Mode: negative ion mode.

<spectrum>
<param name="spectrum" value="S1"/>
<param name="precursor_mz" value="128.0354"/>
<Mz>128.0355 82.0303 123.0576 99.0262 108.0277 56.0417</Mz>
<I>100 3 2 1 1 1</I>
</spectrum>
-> Best ion formula, uncertain: C5H6NO3-. Elutes at 16 s. CE 40.

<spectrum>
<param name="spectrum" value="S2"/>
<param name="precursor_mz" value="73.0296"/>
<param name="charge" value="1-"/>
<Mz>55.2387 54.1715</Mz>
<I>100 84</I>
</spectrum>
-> Ion formula C3H5O2-; adduct and structure open. Possibly formed in the source. Much of the strong signal is not assigned to this ion. Elutes at 18 s. CE 40.

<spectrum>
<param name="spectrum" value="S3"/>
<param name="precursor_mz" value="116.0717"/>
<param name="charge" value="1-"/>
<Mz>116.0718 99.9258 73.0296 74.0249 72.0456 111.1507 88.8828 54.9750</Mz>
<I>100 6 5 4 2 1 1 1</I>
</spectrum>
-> Ion formula C5H10NO2-; adduct and structure open. Class: Carboxylic acids and derivatives. (p = 1.00). Elutes at 25 s. CE 40.
Assigned peaks: 116.0718 = C5H10NO2- (precursor); 74.0249 = C2H4NO2-; 73.0296 = C3H5O2-; 72.0456 = C3H6NO-

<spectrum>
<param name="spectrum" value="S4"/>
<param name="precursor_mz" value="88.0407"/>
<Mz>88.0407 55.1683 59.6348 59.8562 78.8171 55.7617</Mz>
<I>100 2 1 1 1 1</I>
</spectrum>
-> Best ion formula, uncertain: C3H6NO2-. Possibly formed in the source. Elutes at 27 s. CE 40.

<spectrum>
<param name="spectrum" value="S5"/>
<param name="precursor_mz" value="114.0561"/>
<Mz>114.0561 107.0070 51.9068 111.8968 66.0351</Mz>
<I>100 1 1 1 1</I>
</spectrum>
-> Best ion formula, uncertain: C5H8NO2-. Elutes at 28 s. CE 40.

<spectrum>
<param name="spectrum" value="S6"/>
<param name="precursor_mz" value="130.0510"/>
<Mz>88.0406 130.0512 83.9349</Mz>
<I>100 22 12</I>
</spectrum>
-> Ion formula C5H8NO3-; adduct and structure open. A better scan would help confirm this. (p = 0.98) The spectrum may be mixed. Elutes at 30 s. CE 40.
Assigned peaks: 130.0512 = C5H8NO3- (precursor); 88.0406 = C3H6NO2-

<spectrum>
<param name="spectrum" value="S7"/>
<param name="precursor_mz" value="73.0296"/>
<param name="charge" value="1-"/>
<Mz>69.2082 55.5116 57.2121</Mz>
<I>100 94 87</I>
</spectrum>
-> Best ion formula, uncertain: C3H5O2-. Possibly formed in the source. Much of the strong signal is not assigned to this ion. Elutes at 62 s. CE 40.

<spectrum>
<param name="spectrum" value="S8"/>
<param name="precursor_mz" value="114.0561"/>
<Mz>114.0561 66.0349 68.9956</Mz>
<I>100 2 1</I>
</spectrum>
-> C5H8NO2-; most likely C5H9NO2 as [M-H]-. No structure assigned. A better scan would help confirm this. (p = 0.92). Elutes at 73 s. CE 40.
Ranked candidates for C5H9NO2 [M-H]-: Proline, O=C(O)C1CCCN1, p=0.25; 4-methylazetidine-2-carboxylic acid, CC1CC(C(=O)O)N1, p=0.10; 3-aminocyclobutane-1-carboxylic acid, NC1CC(C(=O)O)C1, p=0.07; 1-methylazetidine-2-carboxylic acid, CN1CCC1C(=O)O, p=0.04; 2-(ethenylamino)propanoic acid, C=CNC(C)C(=O)O, p=0.04; other, p=0.50
Assigned peaks: 114.0561 = C5H8NO2- (precursor); 66.0349 = C4H4N-

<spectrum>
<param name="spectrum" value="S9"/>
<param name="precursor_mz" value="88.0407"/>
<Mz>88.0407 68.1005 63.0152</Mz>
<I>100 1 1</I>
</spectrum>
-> Best ion formula, uncertain: C3H6NO2-. Possibly formed in the source. Elutes at 82 s. CE 40.

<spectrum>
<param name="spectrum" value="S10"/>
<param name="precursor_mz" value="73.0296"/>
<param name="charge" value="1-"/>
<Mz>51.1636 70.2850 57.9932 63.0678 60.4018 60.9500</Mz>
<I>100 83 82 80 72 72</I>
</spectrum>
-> Ion formula C3H5O2-; adduct and structure open. Possibly formed in the source. Much of the strong signal is not assigned to this ion. Elutes at 96 s. CE 40.

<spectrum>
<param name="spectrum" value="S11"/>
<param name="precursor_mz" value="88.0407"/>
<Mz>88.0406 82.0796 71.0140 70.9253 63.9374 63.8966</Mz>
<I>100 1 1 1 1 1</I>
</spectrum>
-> Best ion formula, uncertain: C3H6NO2-. Elutes at 104 s. CE 40.

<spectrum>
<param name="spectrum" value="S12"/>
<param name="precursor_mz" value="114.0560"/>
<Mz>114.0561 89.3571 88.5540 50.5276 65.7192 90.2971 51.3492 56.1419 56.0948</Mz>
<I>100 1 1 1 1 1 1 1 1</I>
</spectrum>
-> Best ion formula, uncertain: C5H8NO2-. A better scan would help confirm this. Elutes at 105 s. CE 40.

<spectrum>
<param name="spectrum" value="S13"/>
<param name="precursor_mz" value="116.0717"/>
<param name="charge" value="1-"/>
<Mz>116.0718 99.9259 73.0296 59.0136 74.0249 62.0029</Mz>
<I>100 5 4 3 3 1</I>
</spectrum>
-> Ion formula C5H10NO2-; adduct and structure open. Class: Carboxylic acids and derivatives. (p = 0.98). Elutes at 122 s. CE 40.
Assigned peaks: 116.0718 = C5H10NO2- (precursor); 74.0249 = C2H4NO2-; 73.0296 = C3H5O2-; 59.0136 = C2H3O2-

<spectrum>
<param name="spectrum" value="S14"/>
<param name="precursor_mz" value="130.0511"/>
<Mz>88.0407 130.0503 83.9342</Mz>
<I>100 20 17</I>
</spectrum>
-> Ion formula C5H8NO3-; adduct and structure open. A better scan would help confirm this. (p = 0.97) The spectrum may be mixed. Elutes at 130 s. CE 40.
Assigned peaks: 130.0503 = C5H8NO3- (precursor); 88.0407 = C3H6NO2-

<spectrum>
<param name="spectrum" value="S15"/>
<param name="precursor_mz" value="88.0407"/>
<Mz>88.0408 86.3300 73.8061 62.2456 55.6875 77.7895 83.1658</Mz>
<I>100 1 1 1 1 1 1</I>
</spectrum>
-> Best ion formula, uncertain: C3H6NO2-. Possibly formed in the source. Elutes at 136 s. CE 40.

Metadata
Species: Mus musculus
Instrument: Thermo Q Exactive Orbitrap
Genotype: myeloid Arg1 knockout (LysM-Cre; Arg1fl/fl)
Material: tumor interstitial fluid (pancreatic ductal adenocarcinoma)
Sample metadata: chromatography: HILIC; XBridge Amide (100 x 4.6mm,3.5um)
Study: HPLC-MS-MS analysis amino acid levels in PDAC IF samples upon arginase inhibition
